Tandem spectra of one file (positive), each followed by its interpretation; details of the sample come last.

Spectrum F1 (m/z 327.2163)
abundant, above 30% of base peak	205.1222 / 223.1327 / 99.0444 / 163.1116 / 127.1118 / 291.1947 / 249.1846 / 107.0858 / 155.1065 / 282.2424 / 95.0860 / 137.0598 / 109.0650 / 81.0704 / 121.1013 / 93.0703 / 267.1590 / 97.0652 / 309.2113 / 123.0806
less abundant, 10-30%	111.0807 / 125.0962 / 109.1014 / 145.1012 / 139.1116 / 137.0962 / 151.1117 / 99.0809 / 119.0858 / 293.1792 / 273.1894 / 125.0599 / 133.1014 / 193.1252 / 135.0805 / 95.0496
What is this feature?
Composition C18H31O5+; not identified further. RT 219 s.
Assigned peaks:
- 81.0704 C6H9+
- 93.0703 C7H9+
- 95.0496 C6H7O+
- 95.0860 C7H11+
- 97.0652 C6H9O+
- 99.0444 C5H7O2+
- 99.0809 C6H11O+
- 107.0858 C8H11+
- 109.0650 C7H9O+
- 109.1014 C8H13+
- 111.0807 C7H11O+
- 119.0858 C9H11+
- 121.1013 C9H13+
- 123.0806 C8H11O+
- 125.0599 C7H9O2+
- 125.0962 C8H13O+
- 127.1118 C8H15O+
- 135.0805 C9H11O+
- 137.0598 C8H9O2+
- 137.0962 C9H13O+
- 139.1116 C9H15O+
- 145.1012 C11H13+
- 151.1117 C10H15O+
- 155.1065 C9H15O2+
- 163.1116 C11H15O+
- 223.1327 C13H19O3+
- 249.1846 C16H25O2+ (loss of C2H6O3)
- 267.1590 C15H23O4+ (loss of C3H8O)
- 291.1947 C18H27O3+ (loss of 2 H2O)

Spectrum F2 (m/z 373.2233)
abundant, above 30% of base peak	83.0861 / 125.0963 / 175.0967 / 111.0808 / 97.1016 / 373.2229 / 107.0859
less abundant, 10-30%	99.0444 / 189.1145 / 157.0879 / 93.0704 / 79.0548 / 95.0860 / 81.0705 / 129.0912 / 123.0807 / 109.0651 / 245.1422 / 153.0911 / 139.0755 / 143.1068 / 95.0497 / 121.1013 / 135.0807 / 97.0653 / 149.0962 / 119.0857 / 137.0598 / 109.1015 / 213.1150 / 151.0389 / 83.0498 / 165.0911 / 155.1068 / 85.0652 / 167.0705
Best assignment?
Best ion formula, uncertain: C19H33O7+. This ion alone may not settle the call. RT 213 s.
Assigned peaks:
- 79.0548 C6H7+
- 81.0705 C6H9+
- 83.0498 C5H7O+
- 83.0861 C6H11+
- 85.0652 C5H9O+
- 93.0704 C7H9+
- 95.0497 C6H7O+
- 95.0860 C7H11+
- 97.0653 C6H9O+
- 97.1016 C7H13+
- 99.0444 C5H7O2+
- 107.0859 C8H11+
- 109.0651 C7H9O+
- 109.1015 C8H13+
- 111.0808 C7H11O+
- 119.0857 C9H11+
- 121.1013 C9H13+
- 123.0807 C8H11O+
- 125.0963 C8H13O+
- 129.0912 C7H13O2+
- 135.0807 C9H11O+
- 137.0598 C8H9O2+
- 139.0755 C8H11O2+
- 143.1068 C8H15O2+
- 149.0962 C10H13O+
- 151.0389 C8H7O3+
- 153.0911 C9H13O2+
- 155.1068 C9H15O2+
- 165.0911 C10H13O2+
- 167.0705 C9H11O3+
- 175.0967 C8H15O4+
- 373.2229 C19H33O7+ (precursor)

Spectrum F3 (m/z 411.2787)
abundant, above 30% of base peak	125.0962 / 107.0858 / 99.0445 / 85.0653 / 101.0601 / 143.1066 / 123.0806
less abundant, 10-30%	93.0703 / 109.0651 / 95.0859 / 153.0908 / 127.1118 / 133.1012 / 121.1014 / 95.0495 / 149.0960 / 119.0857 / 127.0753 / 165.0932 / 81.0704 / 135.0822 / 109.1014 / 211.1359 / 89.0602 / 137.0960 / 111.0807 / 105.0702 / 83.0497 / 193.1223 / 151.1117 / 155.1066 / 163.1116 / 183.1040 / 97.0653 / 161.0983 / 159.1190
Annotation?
Low-mass fragments fit 127.1118 C8H15O+, 125.0962 C8H13O+, 123.0806 C8H11O+, 121.1014 C9H13+, 119.0857 C9H11+, 111.0807 C7H11O+, 109.1014 C8H13+, 109.0651 C7H9O+, 107.0858 C8H11+, 105.0702 C8H9+, 101.0601 C5H9O2+, 99.0445 C5H7O2+, 97.0653 C6H9O+, 95.0859 C7H11+, 95.0495 C6H7O+, 93.0703 C7H9+, 89.0602 C4H9O2+, 85.0653 C5H9O+, 83.0497 C5H7O+, 81.0704 C6H9+. Often a marker: 89.0602 (polyethylene glycol unit); isomers are possible. RT 218 s.

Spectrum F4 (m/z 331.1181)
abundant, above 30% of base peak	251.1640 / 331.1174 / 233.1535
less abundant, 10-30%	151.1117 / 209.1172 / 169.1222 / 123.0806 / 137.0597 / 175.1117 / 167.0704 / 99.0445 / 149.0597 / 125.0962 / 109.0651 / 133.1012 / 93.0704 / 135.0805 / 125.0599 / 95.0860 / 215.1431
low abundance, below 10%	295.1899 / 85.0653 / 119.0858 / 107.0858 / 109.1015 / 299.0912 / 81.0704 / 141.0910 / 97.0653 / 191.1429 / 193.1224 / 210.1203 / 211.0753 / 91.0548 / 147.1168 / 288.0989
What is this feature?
Best ion formula, uncertain: C18H19O6+. This scan alone may not settle the call. RT 213 s.
Assigned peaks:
- 81.0704 C6H9+
- 85.0653 C5H9O+
- 91.0548 C7H7+
- 93.0704 C7H9+
- 95.0860 C7H11+
- 97.0653 C6H9O+
- 99.0445 C5H7O2+
- 107.0858 C8H11+
- 109.0651 C7H9O+
- 109.1015 C8H13+
- 119.0858 C9H11+
- 123.0806 C8H11O+
- 125.0599 C7H9O2+
- 125.0962 C8H13O+
- 135.0805 C9H11O+
- 137.0597 C8H9O2+
- 141.0910 C8H13O2+
- 147.1168 C11H15+
- 149.0597 C9H9O2+
- 151.1117 C10H15O+
- 167.0704 C9H11O3+
- 175.1117 C12H15O+
- 211.0753 C14H11O2+
- 215.1431 C15H19O+
- 299.0912 C17H15O5+ (loss of CH4O)
- 331.1174 C18H19O6+ (precursor)

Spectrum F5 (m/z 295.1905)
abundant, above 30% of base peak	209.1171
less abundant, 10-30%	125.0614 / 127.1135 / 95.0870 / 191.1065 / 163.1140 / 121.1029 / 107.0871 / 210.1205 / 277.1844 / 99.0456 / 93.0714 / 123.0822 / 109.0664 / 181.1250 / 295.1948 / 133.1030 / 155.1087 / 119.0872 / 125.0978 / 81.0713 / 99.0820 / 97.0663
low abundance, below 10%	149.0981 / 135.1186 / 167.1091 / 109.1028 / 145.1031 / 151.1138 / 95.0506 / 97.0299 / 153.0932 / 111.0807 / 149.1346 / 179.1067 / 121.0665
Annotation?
Composition C17H27O4+; not identified further. This scan alone may not settle the call. Much of the strong signal is not assigned to this ion. RT 210 s.

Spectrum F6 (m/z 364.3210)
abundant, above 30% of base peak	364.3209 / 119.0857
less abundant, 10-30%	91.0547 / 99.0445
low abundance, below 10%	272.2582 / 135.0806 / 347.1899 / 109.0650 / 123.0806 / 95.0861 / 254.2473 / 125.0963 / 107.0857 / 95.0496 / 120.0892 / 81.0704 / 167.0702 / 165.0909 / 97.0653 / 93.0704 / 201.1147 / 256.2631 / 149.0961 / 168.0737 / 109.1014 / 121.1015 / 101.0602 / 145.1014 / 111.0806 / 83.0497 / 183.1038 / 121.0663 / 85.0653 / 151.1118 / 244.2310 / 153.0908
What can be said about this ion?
Likely formula C23H42NO2 ([M]+, ion C23H42NO2+). RT 209 s.
Assigned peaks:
- 81.0704 C6H9+
- 83.0497 C5H7O+
- 85.0653 C5H9O+
- 91.0547 C7H7+
- 93.0704 C7H9+
- 95.0496 C6H7O+
- 95.0861 C7H11+
- 97.0653 C6H9O+
- 99.0445 C5H7O2+
- 101.0602 C5H9O2+
- 107.0857 C8H11+
- 109.0650 C7H9O+
- 109.1014 C8H13+
- 111.0806 C7H11O+
- 119.0857 C9H11+
- 121.1015 C9H13+
- 123.0806 C8H11O+
- 125.0963 C8H13O+
- 135.0806 C9H11O+
- 145.1014 C11H13+
- 149.0961 C10H13O+
- 151.1118 C10H15O+
- 153.0908 C9H13O2+
- 165.0909 C10H13O2+
- 254.2473 C16H32NO+
- 256.2631 C16H34NO+
- 272.2582 C16H34NO2+ (loss of C7H8)
- 364.3209 C23H42NO2+ (precursor)
Candidates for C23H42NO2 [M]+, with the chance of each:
- benzoxonium chloride, CCCCCCCCCCCC[N+](CCO)(CCO)Cc1ccccc1, p=0.10
- C[N+](C)(CCCCCCCCCCCCC(O)CO)Cc1ccccc1 (in silico), p=0.07
- not listed, p=0.83

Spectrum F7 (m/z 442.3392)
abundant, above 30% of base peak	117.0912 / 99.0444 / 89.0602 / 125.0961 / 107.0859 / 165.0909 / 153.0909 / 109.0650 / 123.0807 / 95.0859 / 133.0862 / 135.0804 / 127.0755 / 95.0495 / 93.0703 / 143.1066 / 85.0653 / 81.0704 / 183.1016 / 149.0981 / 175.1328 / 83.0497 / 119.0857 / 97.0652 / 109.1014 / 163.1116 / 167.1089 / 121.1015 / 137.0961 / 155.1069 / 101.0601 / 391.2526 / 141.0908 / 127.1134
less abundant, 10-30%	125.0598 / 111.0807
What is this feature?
[M+NH4]+ of C21H44O8; a weak lead is PPG (7), CC(O)COC(C)COC(C)COC(C)COC(C)COC(C)COC(C)CO or something close to it. RT 221 s.
Assigned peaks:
- 81.0704 C6H9+
- 83.0497 C5H7O+
- 85.0653 C5H9O+
- 89.0602 C4H9O2+
- 93.0703 C7H9+
- 95.0495 C6H7O+
- 95.0859 C7H11+
- 97.0652 C6H9O+
- 99.0444 C5H7O2+
- 101.0601 C5H9O2+
- 107.0859 C8H11+
- 109.0650 C7H9O+
- 109.1014 C8H13+
- 111.0807 C7H11O+
- 117.0912 C6H13O2+
- 119.0857 C9H11+
- 121.1015 C9H13+
- 123.0807 C8H11O+
- 125.0598 C7H9O2+
- 125.0961 C8H13O+
- 127.0755 C7H11O2+
- 135.0804 C9H11O+
- 137.0961 C9H13O+
- 141.0908 C8H13O2+
- 143.1066 C8H15O2+
- 153.0909 C9H13O2+
- 155.1069 C9H15O2+
- 163.1116 C11H15O+
- 165.0909 C10H13O2+
- 175.1328 C9H19O3+
- 183.1016 C10H15O3+
Candidates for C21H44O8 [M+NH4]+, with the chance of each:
- PPG (7), CC(O)COC(C)COC(C)COC(C)COC(C)COC(C)COC(C)CO, p=0.21
- not listed, p=0.79

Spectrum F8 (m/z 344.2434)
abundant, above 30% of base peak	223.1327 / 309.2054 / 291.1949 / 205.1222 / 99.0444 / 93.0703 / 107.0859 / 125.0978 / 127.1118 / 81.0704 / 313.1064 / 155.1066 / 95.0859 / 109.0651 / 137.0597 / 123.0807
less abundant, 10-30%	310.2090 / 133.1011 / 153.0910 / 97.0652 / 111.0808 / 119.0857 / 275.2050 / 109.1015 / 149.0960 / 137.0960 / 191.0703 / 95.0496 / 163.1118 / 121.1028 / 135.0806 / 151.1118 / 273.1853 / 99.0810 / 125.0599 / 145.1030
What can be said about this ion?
Likely formula C18H30O5 ([M+NH4]+, ion C18H34NO5+). RT 225 s.
Assigned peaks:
- 81.0704 C6H9+
- 93.0703 C7H9+
- 95.0496 C6H7O+
- 95.0859 C7H11+
- 97.0652 C6H9O+
- 99.0444 C5H7O2+
- 99.0810 C6H11O+
- 107.0859 C8H11+
- 109.0651 C7H9O+
- 109.1015 C8H13+
- 111.0808 C7H11O+
- 119.0857 C9H11+
- 123.0807 C8H11O+
- 125.0599 C7H9O2+
- 127.1118 C8H15O+
- 135.0806 C9H11O+
- 137.0597 C8H9O2+
- 137.0960 C9H13O+
- 149.0960 C10H13O+
- 151.1118 C10H15O+
- 153.0910 C9H13O2+
- 155.1066 C9H15O2+
- 163.1118 C11H15O+
- 273.1853 C18H25O2+ (loss of H9NO3)
- 291.1949 C18H27O3+ (loss of 2 H2O + NH3)
- 309.2054 C18H29O4+ (loss of H2O + NH3)

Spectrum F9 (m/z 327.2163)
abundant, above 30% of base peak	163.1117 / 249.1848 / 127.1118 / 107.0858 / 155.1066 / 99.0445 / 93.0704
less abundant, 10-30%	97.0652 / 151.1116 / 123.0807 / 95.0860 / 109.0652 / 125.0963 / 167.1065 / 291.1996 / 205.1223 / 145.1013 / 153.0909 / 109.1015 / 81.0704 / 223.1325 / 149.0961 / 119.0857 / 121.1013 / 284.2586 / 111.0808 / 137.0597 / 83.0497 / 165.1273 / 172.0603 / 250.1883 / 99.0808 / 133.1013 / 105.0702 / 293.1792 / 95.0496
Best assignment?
Likely formula C18H30O5 ([M+H]+, ion C18H31O5+). RT 213 s.
Assigned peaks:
- 81.0704 C6H9+
- 83.0497 C5H7O+
- 93.0704 C7H9+
- 95.0496 C6H7O+
- 95.0860 C7H11+
- 97.0652 C6H9O+
- 99.0445 C5H7O2+
- 99.0808 C6H11O+
- 105.0702 C8H9+
- 107.0858 C8H11+
- 109.0652 C7H9O+
- 109.1015 C8H13+
- 111.0808 C7H11O+
- 119.0857 C9H11+
- 121.1013 C9H13+
- 123.0807 C8H11O+
- 125.0963 C8H13O+
- 127.1118 C8H15O+
- 137.0597 C8H9O2+
- 145.1013 C11H13+
- 149.0961 C10H13O+
- 151.1116 C10H15O+
- 153.0909 C9H13O2+
- 155.1066 C9H15O2+
- 163.1117 C11H15O+
- 165.1273 C11H17O+
- 167.1065 C10H15O2+
- 223.1325 C13H19O3+
- 249.1848 C16H25O2+ (loss of C2H6O3)

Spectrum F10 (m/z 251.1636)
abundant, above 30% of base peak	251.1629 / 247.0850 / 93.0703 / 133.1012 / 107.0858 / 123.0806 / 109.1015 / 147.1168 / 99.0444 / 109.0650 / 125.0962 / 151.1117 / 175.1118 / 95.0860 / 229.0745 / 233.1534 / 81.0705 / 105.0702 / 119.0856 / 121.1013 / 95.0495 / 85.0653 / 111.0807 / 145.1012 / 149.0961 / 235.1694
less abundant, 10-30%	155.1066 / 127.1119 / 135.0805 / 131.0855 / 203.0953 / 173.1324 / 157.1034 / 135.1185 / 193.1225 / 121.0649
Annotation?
Likely formula C15H22O3 ([M+H]+, ion C15H23O3+). RT 209 s.
Assigned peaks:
- 81.0705 C6H9+
- 85.0653 C5H9O+
- 93.0703 C7H9+
- 95.0495 C6H7O+
- 95.0860 C7H11+
- 99.0444 C5H7O2+
- 105.0702 C8H9+
- 107.0858 C8H11+
- 109.0650 C7H9O+
- 109.1015 C8H13+
- 111.0807 C7H11O+
- 119.0856 C9H11+
- 121.0649 C8H9O+
- 121.1013 C9H13+
- 123.0806 C8H11O+
- 125.0962 C8H13O+
- 127.1119 C8H15O+
- 131.0855 C10H11+
- 135.0805 C9H11O+
- 145.1012 C11H13+
- 147.1168 C11H15+
- 149.0961 C10H13O+
- 151.1117 C10H15O+
- 155.1066 C9H15O2+ (loss of C6H8O)
- 173.1324 C13H17+ (loss of C2H6O3)
- 175.1118 C12H15O+ (loss of C3H8O2)
- 193.1225 C12H17O2+ (loss of C3H6O)
- 233.1534 C15H21O2+ (loss of H2O)
- 251.1629 C15H23O3+ (precursor)
Candidates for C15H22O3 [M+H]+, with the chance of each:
- 2-cis,4-trans-xanthoxin, CC(C=CC12OC1(C)CC(O)CC2(C)C)=CC=O, p=0.21
- not listed, p=0.79

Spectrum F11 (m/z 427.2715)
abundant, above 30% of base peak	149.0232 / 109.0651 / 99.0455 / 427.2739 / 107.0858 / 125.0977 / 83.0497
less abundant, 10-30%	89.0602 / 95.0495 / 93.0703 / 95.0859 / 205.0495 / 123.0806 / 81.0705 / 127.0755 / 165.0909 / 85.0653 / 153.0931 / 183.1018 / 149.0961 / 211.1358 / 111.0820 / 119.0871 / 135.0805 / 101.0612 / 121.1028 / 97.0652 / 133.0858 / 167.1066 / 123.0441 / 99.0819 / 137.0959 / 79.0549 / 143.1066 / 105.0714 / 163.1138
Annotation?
Low-mass fragments fit 149.0961 C10H13O+, 135.0805 C9H11O+, 127.0755 C7H11O2+, 123.0806 C8H11O+, 123.0441 C7H7O2+, 109.0651 C7H9O+, 107.0858 C8H11+, 97.0652 C6H9O+, 95.0859 C7H11+, 95.0495 C6H7O+, 93.0703 C7H9+, 89.0602 C4H9O2+, 85.0653 C5H9O+, 83.0497 C5H7O+, 81.0705 C6H9+, 79.0549 C6H7+. Often a marker: 89.0602 (polyethylene glycol unit); isomers are possible. RT 217 s.

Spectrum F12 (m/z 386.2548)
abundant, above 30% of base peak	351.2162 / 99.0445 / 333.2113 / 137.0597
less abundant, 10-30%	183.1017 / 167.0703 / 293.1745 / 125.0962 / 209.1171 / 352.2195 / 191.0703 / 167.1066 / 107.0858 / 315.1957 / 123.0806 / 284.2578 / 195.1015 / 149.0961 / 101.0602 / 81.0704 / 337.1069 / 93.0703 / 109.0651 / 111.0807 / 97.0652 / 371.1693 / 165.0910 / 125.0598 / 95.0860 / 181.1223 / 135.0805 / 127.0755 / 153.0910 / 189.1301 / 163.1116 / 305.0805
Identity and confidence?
Low-mass fragments fit 127.0755 C7H11O2+, 125.0962 C8H13O+, 125.0598 C7H9O2+, 123.0806 C8H11O+, 111.0807 C7H11O+, 109.0651 C7H9O+, 107.0858 C8H11+, 101.0602 C5H9O2+, 99.0445 C5H7O2+, 97.0652 C6H9O+, 95.0860 C7H11+, 93.0703 C7H9+, 81.0704 C6H9+. RT 219 s.

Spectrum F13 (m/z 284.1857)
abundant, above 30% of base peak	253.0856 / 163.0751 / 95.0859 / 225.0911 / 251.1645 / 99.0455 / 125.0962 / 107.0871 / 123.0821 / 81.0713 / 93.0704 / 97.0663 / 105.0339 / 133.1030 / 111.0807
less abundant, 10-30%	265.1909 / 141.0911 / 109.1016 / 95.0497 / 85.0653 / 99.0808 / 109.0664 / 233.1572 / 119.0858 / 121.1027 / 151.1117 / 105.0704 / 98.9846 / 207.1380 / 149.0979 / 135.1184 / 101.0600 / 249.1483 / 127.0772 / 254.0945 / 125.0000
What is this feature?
Composition C15H26NO4+; not identified further. This scan alone may not settle the call. RT 223 s.

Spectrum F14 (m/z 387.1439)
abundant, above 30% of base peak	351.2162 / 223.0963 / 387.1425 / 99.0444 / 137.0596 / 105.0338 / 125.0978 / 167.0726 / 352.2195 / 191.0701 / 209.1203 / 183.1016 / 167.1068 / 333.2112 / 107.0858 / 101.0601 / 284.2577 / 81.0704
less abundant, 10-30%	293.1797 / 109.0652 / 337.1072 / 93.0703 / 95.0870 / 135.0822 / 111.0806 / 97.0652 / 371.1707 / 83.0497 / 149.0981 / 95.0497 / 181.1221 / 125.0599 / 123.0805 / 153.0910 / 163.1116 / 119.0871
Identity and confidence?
Best ion formula, uncertain: C21H23O7+. RT 219 s.
Assigned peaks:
- 81.0704 C6H9+
- 83.0497 C5H7O+
- 93.0703 C7H9+
- 95.0497 C6H7O+
- 97.0652 C6H9O+
- 99.0444 C5H7O2+
- 101.0601 C5H9O2+
- 105.0338 C7H5O+
- 107.0858 C8H11+
- 109.0652 C7H9O+
- 111.0806 C7H11O+
- 123.0805 C8H11O+
- 125.0599 C7H9O2+
- 137.0596 C8H9O2+
- 153.0910 C9H13O2+
- 163.1116 C11H15O+
- 167.1068 C10H15O2+
- 181.1221 C11H17O2+
- 183.1016 C10H15O3+
- 191.0701 C11H11O3+
- 223.0963 C12H15O4+
- 337.1072 C20H17O5+ (loss of CH6O2)
- 387.1425 C21H23O7+ (precursor)

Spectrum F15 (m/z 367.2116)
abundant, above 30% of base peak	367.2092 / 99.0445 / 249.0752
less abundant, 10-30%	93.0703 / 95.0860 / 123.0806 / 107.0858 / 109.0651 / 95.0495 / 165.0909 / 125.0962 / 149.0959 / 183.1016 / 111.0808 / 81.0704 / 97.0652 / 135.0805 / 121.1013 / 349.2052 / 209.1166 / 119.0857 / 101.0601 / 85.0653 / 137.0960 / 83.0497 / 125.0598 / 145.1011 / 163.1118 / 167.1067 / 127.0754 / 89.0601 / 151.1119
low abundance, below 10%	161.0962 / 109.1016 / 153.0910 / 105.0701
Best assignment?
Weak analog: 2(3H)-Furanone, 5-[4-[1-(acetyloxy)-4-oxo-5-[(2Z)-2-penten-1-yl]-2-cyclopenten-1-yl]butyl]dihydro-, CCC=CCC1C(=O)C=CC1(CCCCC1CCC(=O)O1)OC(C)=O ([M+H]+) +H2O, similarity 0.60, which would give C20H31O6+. Tentative formulas, best first: C20H31O6+ (89% of fragment height). If C20H31O6+: main product ions: 209.1166 C12H17O3+, 183.1016 C10H15O3+, 167.1067 C10H15O2+, 165.0909 C10H13O2+, 163.1118 C11H15O+, 161.0962 C11H13O+, 153.0910 C9H13O2+, 151.1119 C10H15O+, 149.0959 C10H13O+, 145.1011 C11H13+, 137.0960 C9H13O+, 135.0805 C9H11O+, 127.0754 C7H11O2+, 125.0962 C8H13O+, 125.0598 C7H9O2+, 123.0806 C8H11O+, 121.1013 C9H13+, 119.0857 C9H11+, 111.0808 C7H11O+, 109.1016 C8H13+, 109.0651 C7H9O+, 107.0858 C8H11+, 105.0701 C8H9+, 101.0601 C5H9O2+, 99.0445 C5H7O2+, 97.0652 C6H9O+, 95.0860 C7H11+, 95.0495 C6H7O+, 93.0703 C7H9+, 89.0601 C4H9O2+, 85.0653 C5H9O+, 83.0497 C5H7O+, 81.0704 C6H9+. RT 209 s.

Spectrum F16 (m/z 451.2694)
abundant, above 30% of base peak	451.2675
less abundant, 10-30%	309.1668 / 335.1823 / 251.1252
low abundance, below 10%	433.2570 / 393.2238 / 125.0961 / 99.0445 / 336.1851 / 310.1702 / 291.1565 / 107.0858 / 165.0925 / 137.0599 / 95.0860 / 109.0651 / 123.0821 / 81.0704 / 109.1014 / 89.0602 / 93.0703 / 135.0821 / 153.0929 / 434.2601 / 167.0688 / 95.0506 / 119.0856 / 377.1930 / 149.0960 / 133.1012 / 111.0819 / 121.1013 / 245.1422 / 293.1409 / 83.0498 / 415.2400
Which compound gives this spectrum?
Low-mass fragments fit 125.0961 C8H13O+, 121.1013 C9H13+, 119.0856 C9H11+, 109.1014 C8H13+, 109.0651 C7H9O+, 107.0858 C8H11+, 99.0445 C5H7O2+, 95.0860 C7H11+, 93.0703 C7H9+, 89.0602 C4H9O2+, 83.0498 C5H7O+, 81.0704 C6H9+. RT 223 s.

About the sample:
Source given for the study: environmental samples
Acquired on: Q-Exactive
Preparation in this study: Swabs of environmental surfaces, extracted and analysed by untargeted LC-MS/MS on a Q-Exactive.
Material: environmental swab
Setting: human habitat
Dataset: MS Human Habitat Group 2
Repository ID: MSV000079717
